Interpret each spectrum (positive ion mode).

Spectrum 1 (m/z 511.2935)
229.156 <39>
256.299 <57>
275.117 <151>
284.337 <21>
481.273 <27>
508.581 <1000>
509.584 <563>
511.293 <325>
The ion is C29H45NaO4P+. Another ion of the same compound would help confirm this. Some main peaks are unassigned, so the spectrum may be mixed. tR 8.0 min.

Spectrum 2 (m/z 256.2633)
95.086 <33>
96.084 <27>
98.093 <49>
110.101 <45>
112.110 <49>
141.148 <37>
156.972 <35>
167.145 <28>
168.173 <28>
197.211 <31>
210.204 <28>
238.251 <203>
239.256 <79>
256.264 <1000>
Ion formula probably C16H34NO+. tR 8.0 min.

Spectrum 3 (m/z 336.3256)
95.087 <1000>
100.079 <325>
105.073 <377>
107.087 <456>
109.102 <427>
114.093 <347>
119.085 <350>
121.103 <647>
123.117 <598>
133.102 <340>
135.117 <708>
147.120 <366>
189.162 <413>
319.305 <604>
Ion formula probably C22H42NO+. This scan alone may not settle the call. Some main peaks are unassigned, so the spectrum may be mixed. tR 8.0 min.

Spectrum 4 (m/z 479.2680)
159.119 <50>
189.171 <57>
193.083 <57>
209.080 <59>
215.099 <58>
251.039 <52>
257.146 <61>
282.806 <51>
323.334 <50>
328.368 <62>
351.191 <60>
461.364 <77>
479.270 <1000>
Ion formula probably C28H41NaO3P+. Another ion of the same compound would help confirm this. tR 8.0 min.

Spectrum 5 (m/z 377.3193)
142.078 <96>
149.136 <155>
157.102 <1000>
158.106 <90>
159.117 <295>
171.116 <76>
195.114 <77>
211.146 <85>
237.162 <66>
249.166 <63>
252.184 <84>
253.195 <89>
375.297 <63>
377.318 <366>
Ion formula probably C28H41+. This scan alone may not settle the call. Estimated probability 0.80. tR 8.1 min.
Peak formulas, by exact mass: 157.102: C12H13+; 159.117: C12H15+; 171.116: C13H15+; 249.166: C19H21+; 253.195: C19H25+; 377.318: C28H41+ (precursor)

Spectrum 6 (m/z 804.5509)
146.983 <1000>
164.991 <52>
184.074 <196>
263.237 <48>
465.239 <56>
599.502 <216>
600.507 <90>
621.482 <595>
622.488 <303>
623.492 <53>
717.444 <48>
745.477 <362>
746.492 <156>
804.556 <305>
A weak lead: PC 36:4, C44H80NO8P, [M+Na]+. Estimated probability 0.59. tR 8.1 min.
Peak formulas, by exact mass: 146.983: C2H5NaO4P+; 745.477: C41H71NaO8P+; 746.492: C41H72NaO8P+•; 804.556: C44H80NNaO8P+ (precursor)

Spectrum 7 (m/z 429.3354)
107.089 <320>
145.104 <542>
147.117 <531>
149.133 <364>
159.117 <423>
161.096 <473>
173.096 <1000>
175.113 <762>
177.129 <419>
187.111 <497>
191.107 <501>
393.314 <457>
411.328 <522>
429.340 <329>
C28H45O3+; most likely C28H44O3 as [M+H]+. No structure assigned. Class: Steroids and steroid derivatives. Estimated probability 0.75. tR 8.1 min.
Structure candidates for C28H44O3 [M+H]+, most likely first: Ergosterol peroxide, CC(C)C(C)C=CC(C)C1CCC2C1(C)CCC1C23C=CC2(CC(O)CCC12C)OO3: 30%; CC(C)CC=CC(C)C1CCC2C1(C)CCC1C23C=CC2(CC(C)(O)CCC12C)OO3: 9%; CC(C)C(C)C=CC(C)C1CCC2(C)C1CCC1C3(C)CCC(O)CC34C=CC12OO4: 4%; something else: 57%
Peak formulas, by exact mass: 147.117: C11H15+; 149.133: C11H17+; 159.117: C12H15+; 161.096: C11H13O+; 173.096: C12H13O+; 175.113: C12H15O+; 177.129: C12H17O+; 191.107: C12H15O2+; 411.328: C28H43O2+; 429.340: C28H45O3+ (precursor)

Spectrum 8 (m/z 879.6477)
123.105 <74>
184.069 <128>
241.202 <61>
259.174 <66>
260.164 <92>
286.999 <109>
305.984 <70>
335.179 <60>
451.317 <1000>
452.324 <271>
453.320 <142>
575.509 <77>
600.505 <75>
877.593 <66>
Ion formula probably C56H88NaO6+. Another ion of the same compound would help confirm this. tR 8.1 min.

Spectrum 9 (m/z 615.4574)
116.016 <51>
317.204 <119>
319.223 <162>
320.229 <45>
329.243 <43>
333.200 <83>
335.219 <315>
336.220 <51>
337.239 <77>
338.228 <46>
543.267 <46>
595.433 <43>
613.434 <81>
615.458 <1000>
Ion formula probably C36H64NaO6+. tR 8.2 min.

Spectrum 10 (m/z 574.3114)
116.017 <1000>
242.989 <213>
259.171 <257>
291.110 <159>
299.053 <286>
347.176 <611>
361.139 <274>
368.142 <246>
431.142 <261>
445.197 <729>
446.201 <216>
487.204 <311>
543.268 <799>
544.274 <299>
Ion formula probably C26H50NNaO9P+. The call may need more than this one scan. Estimated probability 0.56. tR 8.2 min.
Peak formulas, by exact mass: 259.171: C17H23O2+; 361.139: C14H27NaO7P+; 445.197: C19H35NaO8P+; 543.268: C25H45NaO9P+

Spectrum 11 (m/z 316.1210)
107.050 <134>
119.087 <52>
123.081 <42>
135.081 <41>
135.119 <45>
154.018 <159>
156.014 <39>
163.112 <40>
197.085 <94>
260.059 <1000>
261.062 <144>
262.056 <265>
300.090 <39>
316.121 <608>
[M+H]+ of C17H18ClN3O, probably Bumetrizole, Cc1cc(-n2nc3ccc(Cl)cc3n2)c(O)c(C(C)(C)C)c1. Class: Azoles. Estimated probability 0.89. tR 8.2 min.
Structure candidates for C17H18ClN3O [M+H]+, most likely first: Bumetrizole, Cc1cc(-n2nc3ccc(Cl)cc3n2)c(O)c(C(C)(C)C)c1: 89%; something else: 11%
Peak formulas, by exact mass: 107.050: C7H7O+; 119.087: C9H11+; 123.081: C8H11O+; 135.081: C9H11O+; 154.018: C6H5ClN3+; 197.085: C10H14ClN2+; 260.059: C13H11ClN3O+; 316.121: C17H19ClN3O+ (precursor)

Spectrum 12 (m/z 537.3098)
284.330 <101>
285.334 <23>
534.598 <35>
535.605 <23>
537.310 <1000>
Ion formula probably C31H47NaO4P+. Another ion of the same compound would help confirm this. tR 8.3 min.

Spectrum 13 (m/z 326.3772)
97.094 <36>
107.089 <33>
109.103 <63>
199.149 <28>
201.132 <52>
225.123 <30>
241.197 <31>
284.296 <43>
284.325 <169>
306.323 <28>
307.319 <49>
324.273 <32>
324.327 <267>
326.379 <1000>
Ion formula probably C22H48N+. This scan alone may not settle the call. tR 8.3 min.

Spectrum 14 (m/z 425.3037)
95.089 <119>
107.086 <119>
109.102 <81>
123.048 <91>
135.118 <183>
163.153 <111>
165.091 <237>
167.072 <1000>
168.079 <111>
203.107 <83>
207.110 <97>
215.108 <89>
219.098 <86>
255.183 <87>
Ion formula probably C28H41O3+. Some main peaks are unassigned, so the spectrum may be mixed. tR 8.3 min.

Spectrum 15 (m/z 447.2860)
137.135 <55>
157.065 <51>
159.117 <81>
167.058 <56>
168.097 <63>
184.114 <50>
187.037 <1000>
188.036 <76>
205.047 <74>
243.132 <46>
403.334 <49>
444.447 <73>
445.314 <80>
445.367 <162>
C28H40NaO3+; most likely C28H40O3 as [M+Na]+. No structure assigned. This scan alone may not settle the call. Estimated probability 0.83. tR 8.4 min.
Peak formulas, by exact mass: 157.065: C11H9O+; 159.117: C12H15+; 187.037: C9H8NaO3+

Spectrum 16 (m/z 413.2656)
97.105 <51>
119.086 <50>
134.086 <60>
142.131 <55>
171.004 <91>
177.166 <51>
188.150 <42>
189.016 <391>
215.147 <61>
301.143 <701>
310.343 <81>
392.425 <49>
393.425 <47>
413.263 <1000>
By mass alone: 119.086 C9H11+. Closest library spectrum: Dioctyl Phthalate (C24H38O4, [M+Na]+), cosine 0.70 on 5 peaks; too weak to name it. tR 8.4 min.

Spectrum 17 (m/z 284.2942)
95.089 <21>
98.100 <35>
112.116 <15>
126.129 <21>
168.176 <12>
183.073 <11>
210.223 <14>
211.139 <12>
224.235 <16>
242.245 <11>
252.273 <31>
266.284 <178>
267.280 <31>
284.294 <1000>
C18H38NO+; most likely C18H37NO as [M+H]+. No structure assigned. Estimated probability 0.88. tR 8.5 min.
Peak formulas, by exact mass: 126.129: C8H16N+; 168.176: C11H22N+; 210.223: C14H28N+; 266.284: C18H36N+; 284.294: C18H38NO+ (precursor)

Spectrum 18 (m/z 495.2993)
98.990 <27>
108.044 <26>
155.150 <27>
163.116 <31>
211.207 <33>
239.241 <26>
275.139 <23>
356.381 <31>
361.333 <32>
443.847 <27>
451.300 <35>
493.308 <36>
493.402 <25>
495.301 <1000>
The ion is C29H45NaO3P+. Another ion of the same compound would help confirm this. tR 8.5 min.

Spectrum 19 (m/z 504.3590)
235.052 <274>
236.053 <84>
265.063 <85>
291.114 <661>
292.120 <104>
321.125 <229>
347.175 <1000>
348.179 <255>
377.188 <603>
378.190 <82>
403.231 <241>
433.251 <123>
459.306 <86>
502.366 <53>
Ion formula probably C30H51NO3P+. This scan alone may not settle the call. tR 8.5 min.

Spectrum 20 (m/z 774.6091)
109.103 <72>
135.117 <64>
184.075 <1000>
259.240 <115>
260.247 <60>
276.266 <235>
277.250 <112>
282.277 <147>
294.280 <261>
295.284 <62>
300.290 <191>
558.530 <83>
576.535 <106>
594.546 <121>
Losses from the precursor: C6H12O6 to 594.546. By mass alone: 135.117 C10H15+. tR 8.6 min.

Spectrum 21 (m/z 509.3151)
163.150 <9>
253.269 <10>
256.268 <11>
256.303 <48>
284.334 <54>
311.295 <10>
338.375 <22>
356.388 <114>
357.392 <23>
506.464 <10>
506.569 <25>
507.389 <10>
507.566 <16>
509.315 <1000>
Ion formula probably C30H47NaO3P+. Another ion of the same compound would help confirm this. tR 8.6 min.

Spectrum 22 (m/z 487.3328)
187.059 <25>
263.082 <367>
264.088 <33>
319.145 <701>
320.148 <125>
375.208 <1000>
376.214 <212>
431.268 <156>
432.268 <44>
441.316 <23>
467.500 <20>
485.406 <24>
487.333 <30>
C30H48O3P+; most likely C30H47O3P as [M+H]+. No structure assigned. This scan alone may not settle the call. Estimated probability 0.77. tR 8.6 min.
Structure candidates for C30H47O3P [M+H]+, most likely first: bis(2,4-ditert-butylphenyl) ethyl phosphite, CCOP(Oc1ccc(C(C)(C)C)cc1C(C)(C)C)Oc1ccc(C(C)(C)C)cc1C(C)(C)C: 15%; something else: 85%
Peak formulas, by exact mass: 263.082: C14H16O3P+; 319.145: C18H24O3P+; 375.208: C22H32O3P+; 487.333: C30H48O3P+ (precursor)

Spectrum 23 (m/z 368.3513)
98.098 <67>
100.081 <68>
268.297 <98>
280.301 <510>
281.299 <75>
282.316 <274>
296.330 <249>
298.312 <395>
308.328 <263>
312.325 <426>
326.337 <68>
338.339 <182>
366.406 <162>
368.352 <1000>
Ion formula probably C23H46NO2+. This scan alone may not settle the call. Estimated probability 0.84. tR 8.7 min.
Peak formulas, by exact mass: 280.301: C19H38N+; 282.316: C19H40N+; 298.312: C19H40NO+; 312.325: C20H42NO+; 368.352: C23H46NO2+ (precursor)

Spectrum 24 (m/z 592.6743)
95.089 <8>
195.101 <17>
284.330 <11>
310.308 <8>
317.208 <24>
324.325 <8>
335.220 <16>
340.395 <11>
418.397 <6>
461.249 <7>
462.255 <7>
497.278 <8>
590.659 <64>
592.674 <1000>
The ion is C41H86N+. This scan alone may not settle the call. tR 8.7 min.

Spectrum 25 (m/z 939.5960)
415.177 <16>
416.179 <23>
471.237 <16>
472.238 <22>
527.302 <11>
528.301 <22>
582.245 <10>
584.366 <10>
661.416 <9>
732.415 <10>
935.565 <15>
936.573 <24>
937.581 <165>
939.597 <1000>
Ion formula probably C56H84NaO10+. Another ion of the same compound would help confirm this. tR 8.7 min.

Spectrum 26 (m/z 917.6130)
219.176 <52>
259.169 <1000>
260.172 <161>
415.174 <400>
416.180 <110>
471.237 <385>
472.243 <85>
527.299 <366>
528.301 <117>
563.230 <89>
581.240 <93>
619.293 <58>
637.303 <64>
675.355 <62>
[M+H]+ of C56H84O10, probably CC(C)(C)c1cc(CCC(=O)OCC(CO)(COC(=O)CCc2cc(C(C)(C)C)c(O)c(C(C)(C)C)c2)COC(=O)CCc2cc(C(C)(C)C)c(O)c(C(C)(C)C)c2)cc(C(C)(C)C)c1O. Estimated probability 0.73. tR 8.7 min.
Structure candidates for C56H84O10 [M+H]+, most likely first: CC(C)(C)c1cc(CCC(=O)OCC(CO)(COC(=O)CCc2cc(C(C)(C)C)c(O)c(C(C)(C)C)c2)COC(=O)CCc2cc(C(C)(C)C)c(O)c(C(C)(C)C)c2)cc(C(C)(C)C)c1O: 73%; something else: 27%
Peak formulas, by exact mass: 219.176: C15H23O+; 259.169: C17H23O2+; 415.174: C23H27O7+; 471.237: C27H35O7+; 527.299: C31H43O7+; 563.230: C32H35O9+; 581.240: C32H37O10+; 619.293: C36H43O9+; 637.303: C36H45O10+; 675.355: C40H51O9+

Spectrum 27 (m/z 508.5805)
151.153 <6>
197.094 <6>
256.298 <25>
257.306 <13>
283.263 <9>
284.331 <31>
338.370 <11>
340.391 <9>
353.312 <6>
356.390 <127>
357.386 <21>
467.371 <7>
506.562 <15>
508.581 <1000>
The ion is C35H74N+. This scan alone may not settle the call. tR 8.7 min.

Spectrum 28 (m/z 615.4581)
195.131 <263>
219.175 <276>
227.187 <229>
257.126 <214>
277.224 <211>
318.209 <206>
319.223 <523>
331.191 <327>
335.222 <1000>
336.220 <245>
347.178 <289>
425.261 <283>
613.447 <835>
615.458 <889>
The ion is C36H64NaO6+. This scan alone may not settle the call. tR 8.7 min.

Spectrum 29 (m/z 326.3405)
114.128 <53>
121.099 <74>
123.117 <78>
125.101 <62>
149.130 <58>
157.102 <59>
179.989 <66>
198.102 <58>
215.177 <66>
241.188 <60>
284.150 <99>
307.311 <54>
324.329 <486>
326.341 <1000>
Ion formula probably C21H44NO+. This scan alone may not settle the call. tR 8.8 min.

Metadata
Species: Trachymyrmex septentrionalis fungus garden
Acquired on: maXis
Sample: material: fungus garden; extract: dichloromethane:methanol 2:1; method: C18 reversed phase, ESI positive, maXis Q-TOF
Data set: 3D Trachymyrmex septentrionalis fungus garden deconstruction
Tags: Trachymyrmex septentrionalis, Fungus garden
